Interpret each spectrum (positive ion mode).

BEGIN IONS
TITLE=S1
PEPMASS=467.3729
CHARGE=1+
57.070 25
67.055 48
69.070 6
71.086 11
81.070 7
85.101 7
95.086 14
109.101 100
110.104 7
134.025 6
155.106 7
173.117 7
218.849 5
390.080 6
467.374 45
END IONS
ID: Tentative composition C28H51O5+. Retention 533 s.

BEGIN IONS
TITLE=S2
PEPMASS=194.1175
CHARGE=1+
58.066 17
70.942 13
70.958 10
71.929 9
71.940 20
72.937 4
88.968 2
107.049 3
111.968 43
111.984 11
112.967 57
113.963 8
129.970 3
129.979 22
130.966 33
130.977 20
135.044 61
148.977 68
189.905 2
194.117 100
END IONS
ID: Mass differences fit C3H9N to 135.044. Ion formula C11H16NO2+; adduct and structure open. Some main peaks are unassigned, so the spectrum may be mixed. Retention 535 s.

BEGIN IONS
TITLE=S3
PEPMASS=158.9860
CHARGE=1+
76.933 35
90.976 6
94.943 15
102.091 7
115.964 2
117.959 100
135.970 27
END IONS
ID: Likely inorganic or metal-containing ion. Retention 536 s.

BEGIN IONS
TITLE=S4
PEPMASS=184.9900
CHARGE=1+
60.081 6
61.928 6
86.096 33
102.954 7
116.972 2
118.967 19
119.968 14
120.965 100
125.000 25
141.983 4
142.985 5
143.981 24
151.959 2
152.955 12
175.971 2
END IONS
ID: Likely inorganic or metal-containing ion. Retention 537 s.

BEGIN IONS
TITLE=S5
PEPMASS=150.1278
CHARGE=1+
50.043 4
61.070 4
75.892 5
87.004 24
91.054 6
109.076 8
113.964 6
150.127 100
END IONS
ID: Mass differences fit C3H9N to 91.054. Tentative composition C10H16N+. Retention 537 s.

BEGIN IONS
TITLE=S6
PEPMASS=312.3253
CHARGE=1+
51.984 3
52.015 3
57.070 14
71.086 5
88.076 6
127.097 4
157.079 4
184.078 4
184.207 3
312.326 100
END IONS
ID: Ion C20H42NO+, likely [M+H]+ of C20H41NO; structure open. Retention 538 s.
Chance of each structure for C20H41NO [M+H]+: 4-hexadecylmorpholine, CCCCCCCCCCCCCCCCN1CCOCC1, p=38%; Icosanamide, CCCCCCCCCCCCCCCCCCCC(N)=O, p=10%; not listed, p=52%

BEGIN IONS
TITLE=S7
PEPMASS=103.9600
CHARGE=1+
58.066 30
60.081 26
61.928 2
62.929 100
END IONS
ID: Likely inorganic or metal-containing ion. This scan alone may not settle the call. Retention 540 s.

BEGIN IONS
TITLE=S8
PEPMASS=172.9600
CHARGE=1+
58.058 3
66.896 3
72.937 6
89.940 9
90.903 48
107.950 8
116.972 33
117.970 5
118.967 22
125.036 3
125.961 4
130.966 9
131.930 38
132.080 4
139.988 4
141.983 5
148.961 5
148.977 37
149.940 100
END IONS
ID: Likely inorganic or metal-containing ion. This scan alone may not settle the call. Retention 544 s.

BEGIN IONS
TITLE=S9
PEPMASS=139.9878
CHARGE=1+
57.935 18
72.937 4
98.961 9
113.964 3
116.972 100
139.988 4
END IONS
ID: Likely inorganic or metal-containing ion. Retention 546 s.

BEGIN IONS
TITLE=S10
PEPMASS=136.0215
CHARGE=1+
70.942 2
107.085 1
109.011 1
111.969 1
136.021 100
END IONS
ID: Mass differences fit HCN to 109.011. Tentative composition C7H6NS+. Retention 546 s.

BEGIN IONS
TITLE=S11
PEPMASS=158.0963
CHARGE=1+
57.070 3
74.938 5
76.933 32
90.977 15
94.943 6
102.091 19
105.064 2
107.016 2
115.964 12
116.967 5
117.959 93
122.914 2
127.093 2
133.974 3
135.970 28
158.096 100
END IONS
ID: Likely inorganic or metal-containing ion. Retention 547 s.

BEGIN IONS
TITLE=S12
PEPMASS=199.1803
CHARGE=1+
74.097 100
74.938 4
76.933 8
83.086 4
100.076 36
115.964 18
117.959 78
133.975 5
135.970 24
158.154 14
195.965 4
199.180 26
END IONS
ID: Ion C11H23N2O+, likely [M+H]+ of C11H22N2O; structure open. Retention 549 s.
Chance of each structure for C11H22N2O [M+H]+: 3-cyclohexyl-1,1-diethylurea, CCN(CC)C(=O)NC1CCCCC1, p=49%; not listed, p=51%

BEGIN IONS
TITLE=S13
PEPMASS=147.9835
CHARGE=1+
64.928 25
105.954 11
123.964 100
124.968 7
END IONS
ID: Likely inorganic or metal-containing ion. Retention 549 s.

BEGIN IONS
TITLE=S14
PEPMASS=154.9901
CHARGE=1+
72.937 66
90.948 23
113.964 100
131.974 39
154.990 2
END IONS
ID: Likely inorganic or metal-containing ion. Retention 551 s.

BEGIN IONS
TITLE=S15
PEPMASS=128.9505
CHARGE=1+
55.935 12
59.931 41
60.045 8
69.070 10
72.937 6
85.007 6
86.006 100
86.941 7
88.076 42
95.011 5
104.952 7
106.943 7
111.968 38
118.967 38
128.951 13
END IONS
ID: Likely inorganic or metal-containing ion. This scan alone may not settle the call. Retention 553 s.

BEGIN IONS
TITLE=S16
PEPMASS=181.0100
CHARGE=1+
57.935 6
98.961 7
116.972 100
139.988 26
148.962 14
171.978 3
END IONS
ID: Likely inorganic or metal-containing ion. Retention 553 s.

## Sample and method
Organism: Mus musculus
Instrument: Q Exactive
Method: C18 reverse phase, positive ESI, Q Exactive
Extract: methanol-water (1:1)
Material: adrenal gland
Sex: female
Study: ABX 3D Mouse Plates 17-21
